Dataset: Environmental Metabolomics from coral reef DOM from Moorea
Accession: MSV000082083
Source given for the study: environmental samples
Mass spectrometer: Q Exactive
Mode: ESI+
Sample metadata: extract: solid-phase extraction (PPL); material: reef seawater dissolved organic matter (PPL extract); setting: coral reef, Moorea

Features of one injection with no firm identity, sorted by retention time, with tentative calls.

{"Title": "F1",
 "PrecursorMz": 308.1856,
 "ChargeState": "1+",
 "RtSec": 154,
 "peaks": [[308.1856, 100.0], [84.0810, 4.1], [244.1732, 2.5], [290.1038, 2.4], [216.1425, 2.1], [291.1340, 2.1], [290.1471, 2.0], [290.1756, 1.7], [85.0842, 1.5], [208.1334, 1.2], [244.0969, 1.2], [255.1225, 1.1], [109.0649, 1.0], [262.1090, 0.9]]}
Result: Tentative composition C17H26NO4+. A better scan would help confirm this.

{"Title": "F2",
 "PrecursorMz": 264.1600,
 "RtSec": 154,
 "peaks": [[264.1597, 100.0, "precursor"], [246.1116, 8.6], [246.1513, 3.7], [218.1176, 3.3, "C13H16NO2+ loss of C2H6O"], [190.1229, 2.3, "C12H16NO+ loss of C3H6O2"], [247.1092, 2.2], [126.0551, 1.8, "C6H8NO2+"], [204.1010, 1.5], [176.1072, 1.4, "C11H14NO+ loss of C4H8O2"], [86.0965, 1.3, "C5H12N+"], [204.1385, 1.3, "C13H18NO+ loss of C2H4O2"], [218.1546, 1.3, "C14H20NO+ loss of CH2O2"], [182.0815, 1.3, "C9H12NO3+ loss of C6H10"], [247.1441, 1.3]]}
Result: Composition C15H22NO3+; not identified further.

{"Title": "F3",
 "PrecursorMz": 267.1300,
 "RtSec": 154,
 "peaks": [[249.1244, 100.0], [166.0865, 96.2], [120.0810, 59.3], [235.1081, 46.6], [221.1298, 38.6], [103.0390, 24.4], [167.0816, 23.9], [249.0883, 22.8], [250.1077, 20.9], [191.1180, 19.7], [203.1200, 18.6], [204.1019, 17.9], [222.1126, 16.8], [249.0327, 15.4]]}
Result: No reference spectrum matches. No confident formula. Small ions: 103.0390 C4H7O3+.

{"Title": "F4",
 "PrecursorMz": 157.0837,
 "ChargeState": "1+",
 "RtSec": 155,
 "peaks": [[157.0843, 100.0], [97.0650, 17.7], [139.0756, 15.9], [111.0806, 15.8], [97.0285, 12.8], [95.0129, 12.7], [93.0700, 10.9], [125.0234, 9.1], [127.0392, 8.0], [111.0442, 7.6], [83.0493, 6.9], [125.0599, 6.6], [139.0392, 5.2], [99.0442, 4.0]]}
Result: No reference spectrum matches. No confident formula. Small ions: 111.0442 C6H7O2+, 99.0442 C5H7O2+, 97.0285 C5H5O2+, 83.0493 C5H7O+.

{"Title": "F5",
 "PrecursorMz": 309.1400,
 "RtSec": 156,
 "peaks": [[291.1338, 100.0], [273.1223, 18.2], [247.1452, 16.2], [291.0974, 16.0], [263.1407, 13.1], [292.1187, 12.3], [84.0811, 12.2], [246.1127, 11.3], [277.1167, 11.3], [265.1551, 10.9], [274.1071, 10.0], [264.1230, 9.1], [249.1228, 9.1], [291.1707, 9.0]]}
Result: Likely metal adduct ion.

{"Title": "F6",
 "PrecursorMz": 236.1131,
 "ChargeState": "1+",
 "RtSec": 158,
 "peaks": [[159.0654, 100.0, "C7H11O4+ loss of C2H7NO2"], [218.1171, 13.7], [190.1225, 12.6], [218.0815, 8.8], [218.1532, 5.0], [86.0967, 4.5], [117.0548, 4.0, "C5H9O3+"]]}
Result: [M+NH4]+ of C9H14O6, probably triacetin, CC(=O)OCC(COC(C)=O)OC(C)=O.
Possible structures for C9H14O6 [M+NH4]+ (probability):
  triacetin, CC(=O)OCC(COC(C)=O)OC(C)=O, p=0.80
  1,1-diacetyloxypropan-2-yl acetate, CC(=O)OC(C)C(OC(C)=O)OC(C)=O, p=0.04
  something else, p=0.16

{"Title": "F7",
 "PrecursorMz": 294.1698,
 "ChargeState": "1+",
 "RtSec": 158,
 "peaks": [[294.1702, 100.0, "precursor"], [102.0551, 16.3, "C4H8NO2+"], [276.1600, 5.7, "C16H22NO3+ loss of H2O"], [266.1385, 5.1, "C14H20NO4+ loss of C2H4"], [120.0809, 4.1, "C8H10N+"], [177.0763, 4.1], [248.1271, 3.8], [276.1251, 3.1], [142.0864, 2.0, "C7H12NO2+"], [277.1197, 1.9], [234.1488, 1.8, "C14H20NO2+ loss of C2H4O2"], [107.0493, 1.7, "C7H7O+"], [84.0811, 1.5, "C5H10N+"], [159.0655, 1.5, "C7H11O4+"]]}
Result: Tentative composition C16H24NO4+.

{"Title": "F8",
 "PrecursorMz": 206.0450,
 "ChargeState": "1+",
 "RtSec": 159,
 "peaks": [[206.0452, 100.0, "precursor"], [178.0500, 99.1, "C9H8NO3+ loss of CO"], [188.1071, 20.8], [132.0444, 5.2, "C8H6NO+ loss of C2H2O3"], [121.1012, 4.9], [146.0600, 4.1]]}
Result: [M+H]+ of C10H7NO4; best candidate, uncertain: xanthurenic acid, O=C(O)c1cc(O)c2cccc(O)c2n1. Class: Quinolines and derivatives.
Possible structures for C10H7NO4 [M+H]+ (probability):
  xanthurenic acid, O=C(O)c1cc(O)c2cccc(O)c2n1, p=0.57
  6-hydroxykynurenic acid, O=C(O)c1cc(=O)c2cc(O)ccc2[nH]1, p=0.05
  something else, p=0.38

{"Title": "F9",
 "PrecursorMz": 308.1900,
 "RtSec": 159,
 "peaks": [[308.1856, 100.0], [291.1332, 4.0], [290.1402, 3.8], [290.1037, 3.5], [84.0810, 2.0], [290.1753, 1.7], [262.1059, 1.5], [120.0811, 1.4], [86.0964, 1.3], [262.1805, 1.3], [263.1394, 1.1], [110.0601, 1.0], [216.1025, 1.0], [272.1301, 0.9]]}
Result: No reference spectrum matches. No confident formula. Small ions: 120.0811 C8H10N+, 86.0964 C5H12N+, 84.0810 C5H10N+. Possible markers: 120.0811 (phenylalanine immonium), 86.0964 (leucine or isoleucine immonium), 84.0810 (lysine or pipecolate immonium).

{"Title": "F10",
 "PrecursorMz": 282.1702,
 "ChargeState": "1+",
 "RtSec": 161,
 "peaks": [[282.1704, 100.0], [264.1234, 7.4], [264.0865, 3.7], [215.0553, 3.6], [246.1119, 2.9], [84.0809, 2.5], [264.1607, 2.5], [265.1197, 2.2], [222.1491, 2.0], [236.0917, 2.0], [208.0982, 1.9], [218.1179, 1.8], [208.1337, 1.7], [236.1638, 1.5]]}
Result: Ion C15H24NO4+, likely [M+H]+ of C15H23NO4; structure open.

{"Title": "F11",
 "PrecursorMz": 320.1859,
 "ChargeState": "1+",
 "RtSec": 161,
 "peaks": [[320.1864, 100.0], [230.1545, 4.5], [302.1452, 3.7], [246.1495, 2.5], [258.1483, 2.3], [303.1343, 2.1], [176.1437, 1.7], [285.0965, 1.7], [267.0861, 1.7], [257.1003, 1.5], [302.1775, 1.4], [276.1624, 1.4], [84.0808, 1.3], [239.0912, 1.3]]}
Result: Tentative composition C18H26NO4+.

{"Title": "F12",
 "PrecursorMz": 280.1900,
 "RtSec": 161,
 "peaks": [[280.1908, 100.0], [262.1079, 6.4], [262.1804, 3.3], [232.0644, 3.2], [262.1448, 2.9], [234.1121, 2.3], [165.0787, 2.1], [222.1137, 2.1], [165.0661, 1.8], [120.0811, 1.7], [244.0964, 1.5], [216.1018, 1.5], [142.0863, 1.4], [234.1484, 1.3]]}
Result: Tentative composition C16H26NO3+. A better scan would help confirm this.

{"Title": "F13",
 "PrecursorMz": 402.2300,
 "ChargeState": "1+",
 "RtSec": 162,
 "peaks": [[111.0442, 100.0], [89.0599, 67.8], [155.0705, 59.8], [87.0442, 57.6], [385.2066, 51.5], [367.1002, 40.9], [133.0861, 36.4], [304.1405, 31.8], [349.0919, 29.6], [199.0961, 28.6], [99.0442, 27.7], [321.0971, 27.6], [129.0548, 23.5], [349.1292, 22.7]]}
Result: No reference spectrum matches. Ranked ion formulas (unconfirmed): C20H36NO5S+, score 0.38. Small ions: 155.0705 C8H11O3+, 133.0861 C6H13O3+, 129.0548 C6H9O3+, 111.0442 C6H7O2+, 99.0442 C5H7O2+, 89.0599 C4H9O2+, 87.0442 C4H7O2+. Possible markers: 133.0861 (polyethylene glycol unit), 89.0599 (polyethylene glycol unit).

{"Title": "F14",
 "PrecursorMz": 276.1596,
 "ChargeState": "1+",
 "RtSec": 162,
 "peaks": [[276.1598, 100.0, "precursor"], [258.1506, 3.7], [108.0809, 3.2, "C7H10N+"], [120.0809, 1.2, "C8H10N+"], [230.1185, 1.2, "C14H16NO2+ loss of C2H6O"], [216.1391, 1.1, "C14H18NO+ loss of C2H4O2"], [195.1020, 1.0, "C11H15O3+ loss of C5H7N"], [259.1110, 1.0], [111.0442, 1.0, "C6H7O2+"], [85.0285, 0.9, "C4H5O2+"], [113.0598, 0.9, "C6H9O2+"], [212.1441, 0.8, "C15H18N+ loss of CH2O2 + H2O"], [241.1072, 0.7], [230.1551, 0.7, "C15H20NO+ loss of CH2O2"]]}
Result: Composition C16H22NO3+; not identified further.
Possible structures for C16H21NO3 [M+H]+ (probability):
  Annotine, CC12CC34C5CCCN3CC=CC4(O)C1CC5OC2=O, p=0.11
  O=C1CC2=C(CCCN3CCC4=CCC(O)CC423)CO1, p=0.06
  Annotinine, CC1CC23C4CCCN2CC2OC2C13C1CC4OC1=O, p=0.05
  CCCC12C3CCCN1C=CC(=O)C2C1CC3OC1=O, p=0.05
  something else, p=0.73

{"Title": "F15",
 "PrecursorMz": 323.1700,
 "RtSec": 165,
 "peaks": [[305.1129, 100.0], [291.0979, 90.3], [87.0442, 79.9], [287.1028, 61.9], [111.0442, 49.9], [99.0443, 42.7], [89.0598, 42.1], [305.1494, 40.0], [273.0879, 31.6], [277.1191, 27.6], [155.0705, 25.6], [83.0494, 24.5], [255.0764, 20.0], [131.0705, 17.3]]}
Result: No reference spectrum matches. No confident formula. Small ions: 131.0705 C6H11O3+, 111.0442 C6H7O2+, 99.0443 C5H7O2+, 89.0598 C4H9O2+, 87.0442 C4H7O2+, 83.0494 C5H7O+. Possible markers: 89.0598 (polyethylene glycol unit).

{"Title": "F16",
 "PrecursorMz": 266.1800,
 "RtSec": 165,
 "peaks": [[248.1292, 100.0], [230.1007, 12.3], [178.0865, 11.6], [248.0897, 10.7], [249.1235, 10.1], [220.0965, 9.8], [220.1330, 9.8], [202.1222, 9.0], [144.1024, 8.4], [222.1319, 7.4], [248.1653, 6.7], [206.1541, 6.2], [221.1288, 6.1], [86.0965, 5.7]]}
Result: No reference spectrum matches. No confident formula. Small ions: 86.0965 C5H12N+.

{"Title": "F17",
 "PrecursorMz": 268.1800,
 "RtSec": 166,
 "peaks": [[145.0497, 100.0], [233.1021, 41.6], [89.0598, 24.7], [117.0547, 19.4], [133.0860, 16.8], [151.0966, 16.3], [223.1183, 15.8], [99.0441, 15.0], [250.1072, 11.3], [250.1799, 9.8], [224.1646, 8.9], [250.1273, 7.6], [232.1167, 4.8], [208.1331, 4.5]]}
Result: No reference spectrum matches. No confident formula. Small ions: 89.0598 C4H9O2+. Possible markers: 89.0598 (polyethylene glycol unit).

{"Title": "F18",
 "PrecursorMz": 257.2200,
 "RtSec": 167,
 "peaks": [[257.2221, 100.0, "precursor"], [136.0757, 9.4, "C8H10NO+"], [86.0966, 8.6, "C5H12N+"], [198.1854, 8.2, "C12H24NO+ loss of C2H5NO"], [128.1072, 8.0, "C7H14NO+"], [211.1447, 6.9], [113.0962, 5.4, "C7H13O+"], [95.0855, 5.3, "C7H11+"], [193.0855, 4.3], [123.0436, 4.3, "C7H7O2+"], [137.0595, 4.2, "C8H9O2+"], [151.0753, 4.2], [179.0701, 4.0], [84.0807, 3.9, "C5H10N+"]]}
Result: Tentative composition C14H29N2O2+.

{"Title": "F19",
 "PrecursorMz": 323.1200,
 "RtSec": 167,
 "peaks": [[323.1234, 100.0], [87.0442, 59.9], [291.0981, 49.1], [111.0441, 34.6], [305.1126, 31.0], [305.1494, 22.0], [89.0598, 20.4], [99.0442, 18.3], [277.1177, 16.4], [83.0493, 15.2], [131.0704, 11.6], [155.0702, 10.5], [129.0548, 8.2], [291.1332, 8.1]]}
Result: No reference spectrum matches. No confident formula. Small ions: 155.0702 C8H11O3+, 131.0704 C6H11O3+, 129.0548 C6H9O3+, 111.0441 C6H7O2+, 99.0442 C5H7O2+, 89.0598 C4H9O2+, 87.0442 C4H7O2+, 83.0493 C5H7O+. Possible markers: 89.0598 (polyethylene glycol unit).

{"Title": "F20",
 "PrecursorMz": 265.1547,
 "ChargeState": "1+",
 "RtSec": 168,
 "peaks": [[265.1555, 100.0, "precursor"], [188.0919, 25.1], [247.1080, 22.0], [247.1444, 15.9, "C14H19N2O2+ loss of H2O"], [156.0656, 15.8, "C7H10NO3+"], [146.0813, 15.5, "C6H12NO3+"], [229.0979, 11.8], [221.1287, 11.7, "C12H17N2O2+ loss of C2H4O"], [128.0707, 10.2, "C6H10NO2+"], [248.1281, 4.9, "C14H18NO3+ loss of NH3"], [86.0966, 3.9, "C5H12N+"], [248.0911, 2.7], [192.1022, 2.6, "C11H14NO2+ loss of C3H7NO"], [114.0549, 2.4, "C5H8NO2+"]]}
Result: Composition C14H21N2O3+; not identified further. A better scan would help confirm this.

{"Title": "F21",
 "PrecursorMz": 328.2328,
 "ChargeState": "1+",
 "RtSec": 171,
 "peaks": [[283.1751, 100.0, "C12H27O7+ loss of C2H7N"], [89.0598, 90.6, "C4H9O2+"], [133.0860, 70.1, "C6H13O3+"], [177.1124, 24.9, "C8H17O4+"], [195.1230, 5.0, "C8H19O5+"], [239.1494, 4.8, "C10H23O6+ loss of C4H11NO"]]}
Result: [M+NH4]+ of C14H30O7; best candidate, uncertain: CCOCCOCCOCCOCCOCCOCCO. Class: Organooxygen compounds.
Possible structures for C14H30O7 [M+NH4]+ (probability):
  CCOCCOCCOCCOCCOCCOCCO, p=0.63
  something else, p=0.37

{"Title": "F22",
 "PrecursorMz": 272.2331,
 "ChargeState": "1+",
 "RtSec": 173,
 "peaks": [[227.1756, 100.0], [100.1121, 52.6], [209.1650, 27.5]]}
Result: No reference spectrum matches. Ranked ion formulas (unconfirmed): C14H30N3O2+, score 0.71. If right, neutral C14H29N3O2, [M+H]+. If C14H30N3O2+: peaks explained: 227.1756 C12H23N2O2+, 209.1650 C12H21N2O+, 100.1121 C6H14N+. Losses from the precursor: C2H7N to 227.1756.

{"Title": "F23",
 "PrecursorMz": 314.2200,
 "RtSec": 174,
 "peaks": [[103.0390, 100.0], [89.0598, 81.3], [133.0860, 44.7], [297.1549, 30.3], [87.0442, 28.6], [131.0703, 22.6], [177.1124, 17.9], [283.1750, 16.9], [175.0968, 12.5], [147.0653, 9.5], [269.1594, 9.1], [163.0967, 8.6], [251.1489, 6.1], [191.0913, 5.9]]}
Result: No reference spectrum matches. No confident formula. Small ions: 103.0390 C4H7O3+, 89.0598 C4H9O2+, 87.0442 C4H7O2+. Possible markers: 89.0598 (polyethylene glycol unit).

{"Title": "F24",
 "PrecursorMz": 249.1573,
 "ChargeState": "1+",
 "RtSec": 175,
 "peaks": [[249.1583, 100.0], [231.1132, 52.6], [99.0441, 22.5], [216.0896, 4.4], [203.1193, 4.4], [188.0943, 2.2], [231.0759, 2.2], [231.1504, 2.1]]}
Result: Composition C12H22N2NaO2+; not identified further. Another ion of the same compound would help confirm this.

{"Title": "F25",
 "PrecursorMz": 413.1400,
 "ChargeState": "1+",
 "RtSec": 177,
 "peaks": [[136.0619, 100.0, "C5H6N5+ protonated adenine"], [162.0412, 83.8, "C6H4N5O+"], [281.0992, 70.4, "C10H13N6O4+ from *n1cnc2c(NC(=O)NC(C(=O)O)C(C)O)ncnc21"], [120.0656, 15.9, "C4H10NO3+ from *NC(C(=O)O)C(C)O"], [144.0809, 5.2, "C10H10N+"]]}
Result: [M+H]+ of C15H20N6O8, probably N6-Threonylcarbamoyladenosine, CC(O)C(NC(=O)Nc1ncnc2c1ncn2C1OC(CO)C(O)C1O)C(=O)O. Class: Purine nucleosides.
Possible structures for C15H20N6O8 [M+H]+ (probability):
  N6-Threonylcarbamoyladenosine, CC(O)C(NC(=O)Nc1ncnc2c1ncn2C1OC(CO)C(O)C1O)C(=O)O, p=0.76
  something else, p=0.24

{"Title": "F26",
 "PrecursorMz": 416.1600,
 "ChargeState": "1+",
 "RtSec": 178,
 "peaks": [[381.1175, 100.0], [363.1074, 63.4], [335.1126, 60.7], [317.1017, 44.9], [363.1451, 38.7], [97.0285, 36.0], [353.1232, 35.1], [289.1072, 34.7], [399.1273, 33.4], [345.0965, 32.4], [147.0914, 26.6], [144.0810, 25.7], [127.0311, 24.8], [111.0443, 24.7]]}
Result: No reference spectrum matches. No confident formula. Small ions: 147.0914 C9H11N2+, 144.0810 C10H10N+, 111.0443 C6H7O2+, 97.0285 C5H5O2+.

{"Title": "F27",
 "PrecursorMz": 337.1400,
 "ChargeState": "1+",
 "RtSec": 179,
 "peaks": [[337.1395, 100.0, "precursor"], [319.1277, 38.3], [319.1652, 15.2], [320.1137, 14.4, "C16H18NO6+ loss of NH3"], [291.1324, 12.2], [305.1133, 11.0, "C15H17N2O5+ loss of CH4O"], [301.1140, 9.3], [277.1172, 9.0], [319.0904, 8.1], [274.1063, 7.5], [273.1158, 7.2], [227.1048, 6.7], [213.0914, 6.7, "C14H13O2+"], [293.1495, 6.5, "C15H21N2O4+ loss of CO2"]]}
Result: Tentative composition C16H21N2O6+.

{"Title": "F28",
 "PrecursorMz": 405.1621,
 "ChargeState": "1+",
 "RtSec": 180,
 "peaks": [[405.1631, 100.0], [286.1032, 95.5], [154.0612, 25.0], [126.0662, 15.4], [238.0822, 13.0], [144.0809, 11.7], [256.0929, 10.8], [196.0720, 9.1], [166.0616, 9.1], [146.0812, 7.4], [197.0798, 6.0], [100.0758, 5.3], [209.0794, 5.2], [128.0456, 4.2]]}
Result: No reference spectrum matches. Ranked ion formulas (unconfirmed): C15H25N4O9+, score 0.25. Small ions: 154.0612 C6H8N3O2+, 146.0812 C6H12NO3+, 144.0809 C10H10N+, 126.0662 C5H8N3O+, 100.0758 C5H10NO+.

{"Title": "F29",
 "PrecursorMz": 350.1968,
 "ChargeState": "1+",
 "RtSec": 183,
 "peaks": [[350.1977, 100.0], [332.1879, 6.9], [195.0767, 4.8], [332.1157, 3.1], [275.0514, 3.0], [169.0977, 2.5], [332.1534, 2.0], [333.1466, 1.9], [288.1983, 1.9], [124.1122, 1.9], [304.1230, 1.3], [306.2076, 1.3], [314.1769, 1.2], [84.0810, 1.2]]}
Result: Tentative composition C19H28NO5+. A better scan would help confirm this.
